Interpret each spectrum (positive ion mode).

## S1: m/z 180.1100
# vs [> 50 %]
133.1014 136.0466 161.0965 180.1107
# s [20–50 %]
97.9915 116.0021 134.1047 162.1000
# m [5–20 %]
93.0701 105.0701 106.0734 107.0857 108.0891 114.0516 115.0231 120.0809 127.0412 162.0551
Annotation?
Composition C11H15O2+; not identified further. What was isolated is the M+1 isotope of that ion. Eluted at 4.9 min.

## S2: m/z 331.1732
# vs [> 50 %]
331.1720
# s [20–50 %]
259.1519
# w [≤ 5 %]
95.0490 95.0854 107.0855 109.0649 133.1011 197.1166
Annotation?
C14H28NaO7+; most likely C14H28O7 as [M+Na]+. No structure assigned. A better scan would help confirm this. Eluted at 4.9 min.
Fragment ions: 259.1519 C11H24NaO5+ loss of C3H4O2; 331.1720 C14H28NaO7+ precursor

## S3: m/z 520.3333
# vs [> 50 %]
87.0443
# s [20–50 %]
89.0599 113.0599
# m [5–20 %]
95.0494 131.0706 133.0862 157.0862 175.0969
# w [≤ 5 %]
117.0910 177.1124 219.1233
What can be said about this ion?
[M+NH4]+ of C22H46O12, probably undecaethylene glycol, OCCOCCOCCOCCOCCOCCOCCOCCOCCOCCOCCO. Eluted at 4.9 min.
Fragment ions: 87.0443 C4H7O2+; 89.0599 C4H9O2+ from *CCOCCO; 95.0494 C6H7O+; 113.0599 C6H9O2+; 131.0706 C6H11O3+; 133.0862 C6H13O3+ from *CCOCCOCCO; 157.0862 C8H13O3+; 175.0969 C8H15O4+; 177.1124 C8H17O4+ from *CCOCCOCCOCCO
Structure candidates for C22H46O12 [M+NH4]+, most likely first: undecaethylene glycol, OCCOCCOCCOCCOCCOCCOCCOCCOCCOCCOCCO (0.71); something else (0.29)

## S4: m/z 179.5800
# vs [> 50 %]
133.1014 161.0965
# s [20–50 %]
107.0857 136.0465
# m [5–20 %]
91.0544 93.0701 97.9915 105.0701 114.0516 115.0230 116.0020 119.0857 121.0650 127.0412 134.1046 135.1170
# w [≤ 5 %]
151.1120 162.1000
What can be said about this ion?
Formula: undetermined. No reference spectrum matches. Eluted at 4.9 min.

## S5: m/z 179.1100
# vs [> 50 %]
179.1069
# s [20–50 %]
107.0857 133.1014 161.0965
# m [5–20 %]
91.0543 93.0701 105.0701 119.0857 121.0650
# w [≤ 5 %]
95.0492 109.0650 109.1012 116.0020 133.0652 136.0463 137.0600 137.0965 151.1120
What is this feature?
Formula: undetermined. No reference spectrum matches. Eluted at 5.0 min.

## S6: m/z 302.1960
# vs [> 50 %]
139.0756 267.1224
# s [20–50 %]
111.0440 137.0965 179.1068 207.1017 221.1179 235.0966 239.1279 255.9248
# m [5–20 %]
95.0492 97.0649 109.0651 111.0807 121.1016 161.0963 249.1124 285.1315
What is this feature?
Composition C15H28NO5+; not identified further. A better scan would help confirm this. Eluted at 5.0 min.
Fragment ions: 95.0492 C6H7O+; 97.0649 C6H9O+; 109.0651 C7H9O+; 111.0440 C6H7O2+; 111.0807 C7H11O+; 121.1016 C9H13+; 137.0965 C9H13O+; 139.0756 C8H11O2+; 161.0963 C11H13O+; 207.1017 C12H15O3+ loss of C3H13NO2; 221.1179 C13H17O3+ loss of C2H11NO2; 239.1279 C13H19O4+ loss of C2H9NO

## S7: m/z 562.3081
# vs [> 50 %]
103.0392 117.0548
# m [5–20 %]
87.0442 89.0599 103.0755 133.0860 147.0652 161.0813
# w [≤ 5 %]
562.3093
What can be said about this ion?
[M+NH4]+ of C23H44O14; best candidate, uncertain: COC(=O)COCCOCCOCCOCCOCCOCCOCCOCCOCCOCC(=O)O. Eluted at 5.1 min.
Fragment ions: 87.0442 C4H7O2+; 89.0599 C4H9O2+; 103.0392 C4H7O3+; 103.0755 C5H11O2+; 117.0548 C5H9O3+; 133.0860 C6H13O3+; 147.0652 C6H11O4+; 161.0813 C7H13O4+; 562.3093 C23H48NO14+ precursor
Structure candidates for C23H44O14 [M+NH4]+, most likely first: COC(=O)COCCOCCOCCOCCOCCOCCOCCOCCOCCOCC(=O)O (0.63); something else (0.37)

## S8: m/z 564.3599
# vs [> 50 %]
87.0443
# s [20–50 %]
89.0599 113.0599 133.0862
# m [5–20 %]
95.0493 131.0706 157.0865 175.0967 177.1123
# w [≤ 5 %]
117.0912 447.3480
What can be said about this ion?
[M+NH4]+ of C24H50O13, probably dodecaethylene glycol, OCCOCCOCCOCCOCCOCCOCCOCCOCCOCCOCCOCCO. Likely class: Organooxygen compounds. Eluted at 5.1 min.
Fragment ions: 87.0443 C4H7O2+; 89.0599 C4H9O2+ from *CCOCCO; 95.0493 C6H7O+; 113.0599 C6H9O2+; 117.0912 C6H13O2+; 131.0706 C6H11O3+; 133.0862 C6H13O3+ from *CCOCCOCCO; 157.0865 C8H13O3+; 175.0967 C8H15O4+; 177.1123 C8H17O4+ from *CCOCCOCCOCCO
Structure candidates for C24H50O13 [M+NH4]+, most likely first: dodecaethylene glycol, OCCOCCOCCOCCOCCOCCOCCOCCOCCOCCOCCOCCO (0.86); something else (0.14)

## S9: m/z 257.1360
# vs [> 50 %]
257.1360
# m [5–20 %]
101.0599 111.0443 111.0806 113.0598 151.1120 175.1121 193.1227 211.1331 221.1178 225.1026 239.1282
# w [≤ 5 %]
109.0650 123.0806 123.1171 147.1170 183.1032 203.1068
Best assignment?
Small ions: 147.1170 C11H15+, 101.0599 C5H9O2+. Formula: undetermined. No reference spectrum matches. Eluted at 5.1 min.

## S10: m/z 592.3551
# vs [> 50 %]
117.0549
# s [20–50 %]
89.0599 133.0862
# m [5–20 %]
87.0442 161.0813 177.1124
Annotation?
[M+NH4]+ of C25H50O14, probably COC(=O)COCCOCCOCCOCCOCCOCCOCCOCCOCCOCCOCCO. Eluted at 5.1 min.
Fragment ions: 87.0442 C4H7O2+; 89.0599 C4H9O2+ from *CCOCCO; 117.0549 C5H9O3+; 133.0862 C6H13O3+ from *CCOCCOCCO; 161.0813 C7H13O4+; 177.1124 C8H17O4+ from *CCOCCOCCOCCO
Structure candidates for C25H50O14 [M+NH4]+, most likely first: COC(=O)COCCOCCOCCOCCOCCOCCOCCOCCOCCOCCOCCO (0.74); something else (0.26)

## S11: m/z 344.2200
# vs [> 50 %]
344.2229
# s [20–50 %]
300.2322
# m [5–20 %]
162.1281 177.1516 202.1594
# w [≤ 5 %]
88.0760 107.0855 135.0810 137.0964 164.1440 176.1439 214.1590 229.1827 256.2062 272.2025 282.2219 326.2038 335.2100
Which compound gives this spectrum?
Small ions: 164.1440 C11H18N+, 162.1281 C11H16N+, 137.0964 C9H13O+. Formula: undetermined. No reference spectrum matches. Eluted at 5.1 min.

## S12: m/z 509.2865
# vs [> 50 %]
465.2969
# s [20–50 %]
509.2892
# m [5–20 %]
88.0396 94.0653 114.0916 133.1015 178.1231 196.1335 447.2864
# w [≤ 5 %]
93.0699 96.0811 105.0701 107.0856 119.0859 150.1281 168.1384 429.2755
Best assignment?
Best ion formula, uncertain: C26H41N2O8+. Eluted at 5.1 min.
Fragment ions: 88.0396 C3H6NO2+; 94.0653 C6H8N+; 96.0811 C6H10N+; 114.0916 C6H12NO+; 119.0859 C9H11+; 133.1015 C10H13+; 178.1231 C11H16NO+; 196.1335 C11H18NO2+; 429.2755 C25H37N2O4+ loss of CH4O4; 447.2864 C25H39N2O5+ loss of CH2O3; 465.2969 C25H41N2O6+ loss of CO2; 509.2892 C26H41N2O8+ precursor

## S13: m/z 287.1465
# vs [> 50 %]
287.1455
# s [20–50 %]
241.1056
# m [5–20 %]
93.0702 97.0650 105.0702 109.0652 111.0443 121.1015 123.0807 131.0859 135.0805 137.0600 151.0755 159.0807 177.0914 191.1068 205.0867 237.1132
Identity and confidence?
Neutral losses: C2H6O to 241.1056. Small ions: 135.0805 C9H11O+, 131.0859 C10H11+, 123.0807 C8H11O+, 121.1015 C9H13+, 109.0652 C7H9O+, 105.0702 C8H9+, 97.0650 C6H9O+, 93.0702 C7H9+. Candidate ion formulas, none certain: C12H24NaO6+ (score 0.37, explains 91%). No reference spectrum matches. Eluted at 5.2 min.

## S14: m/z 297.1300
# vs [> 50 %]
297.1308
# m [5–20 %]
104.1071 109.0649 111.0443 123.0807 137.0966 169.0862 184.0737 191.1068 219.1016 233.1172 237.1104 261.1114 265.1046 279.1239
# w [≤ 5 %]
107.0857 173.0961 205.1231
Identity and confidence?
Best ion formula, uncertain: C13H22NaO6+. Another ion of the same compound would help confirm this. Eluted at 5.2 min.
Fragment ions: 107.0857 C8H11+; 109.0649 C7H9O+; 111.0443 C6H7O2+; 123.0807 C8H11O+; 137.0966 C9H13O+; 169.0862 C9H13O3+; 173.0961 C12H13O+; 184.0737 C9H12O4+•; 191.1068 C12H15O2+; 205.1231 C13H17O2+ loss of H5NaO4; 219.1016 C13H15O3+ loss of H7NaO3; 237.1104 C11H18NaO4+ loss of C2H4O2; 265.1046 C12H18NaO5+ loss of CH4O; 297.1308 C13H22NaO6+ precursor

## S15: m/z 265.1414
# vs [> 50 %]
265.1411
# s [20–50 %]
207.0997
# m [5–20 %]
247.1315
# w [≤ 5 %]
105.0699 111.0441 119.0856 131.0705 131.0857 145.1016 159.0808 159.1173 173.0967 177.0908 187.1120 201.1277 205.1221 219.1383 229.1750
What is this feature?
C13H22NaO4+; most likely C13H22O4 as [M+Na]+. No structure assigned. Eluted at 5.2 min.
Fragment ions: 105.0699 C8H9+; 119.0856 C9H11+; 131.0705 C6H11O3+; 131.0857 C10H11+; 145.1016 C11H13+; 159.0808 C11H11O+; 159.1173 C12H15+; 173.0967 C12H13O+ loss of CH9NaO3; 177.0908 C11H13O2+ loss of C2H9NaO2; 187.1120 C13H15O+ loss of H7NaO3; 205.1221 C13H17O2+ loss of H5NaO2; 207.0997 C10H16NaO3+ loss of C3H6O; 247.1315 C13H20NaO3+ loss of H2O; 265.1411 C13H22NaO4+ precursor

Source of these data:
Source: Pseudo-nitzschia delicatissima
MS platform: Q-Exactive
Preparation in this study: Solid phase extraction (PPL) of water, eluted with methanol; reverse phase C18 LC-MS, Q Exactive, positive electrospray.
Material: culture dissolved organic matter
Extract: unfiltered
Study: Pseudonitzschia Metabolomes
MassIVE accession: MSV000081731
